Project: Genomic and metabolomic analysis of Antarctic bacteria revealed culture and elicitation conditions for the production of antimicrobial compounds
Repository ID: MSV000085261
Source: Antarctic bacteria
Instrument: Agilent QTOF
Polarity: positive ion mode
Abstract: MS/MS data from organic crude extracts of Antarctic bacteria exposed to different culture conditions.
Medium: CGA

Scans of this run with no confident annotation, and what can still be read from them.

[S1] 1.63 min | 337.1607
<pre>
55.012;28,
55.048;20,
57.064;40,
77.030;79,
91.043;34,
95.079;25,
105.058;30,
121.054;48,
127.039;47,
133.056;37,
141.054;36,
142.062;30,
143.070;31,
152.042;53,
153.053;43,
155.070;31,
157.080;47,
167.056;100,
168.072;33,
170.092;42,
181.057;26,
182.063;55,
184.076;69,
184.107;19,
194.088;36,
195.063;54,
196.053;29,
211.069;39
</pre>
Candidate ion formulas, none certain: C14H29N2O3S2+ 0.21. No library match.

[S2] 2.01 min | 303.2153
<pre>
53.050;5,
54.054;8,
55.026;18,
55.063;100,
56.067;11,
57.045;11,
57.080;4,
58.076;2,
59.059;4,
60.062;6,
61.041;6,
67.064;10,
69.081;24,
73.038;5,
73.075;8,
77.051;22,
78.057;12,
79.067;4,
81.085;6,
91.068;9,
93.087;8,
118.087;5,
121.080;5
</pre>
Fragments with one fitting formula: 73.075 C3H9N2+, 57.045 C2H5N2+. Formula: undetermined. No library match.

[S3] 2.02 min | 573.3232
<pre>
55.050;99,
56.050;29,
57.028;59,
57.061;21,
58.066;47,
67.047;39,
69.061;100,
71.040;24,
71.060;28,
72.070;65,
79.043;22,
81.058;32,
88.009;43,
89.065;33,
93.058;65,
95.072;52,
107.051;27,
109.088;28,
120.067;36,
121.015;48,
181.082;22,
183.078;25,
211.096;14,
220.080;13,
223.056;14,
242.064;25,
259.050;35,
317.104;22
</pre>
Fragments with one fitting formula: 71.060 C3H7N2+, 58.066 C3H8N+. Formula: undetermined. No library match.
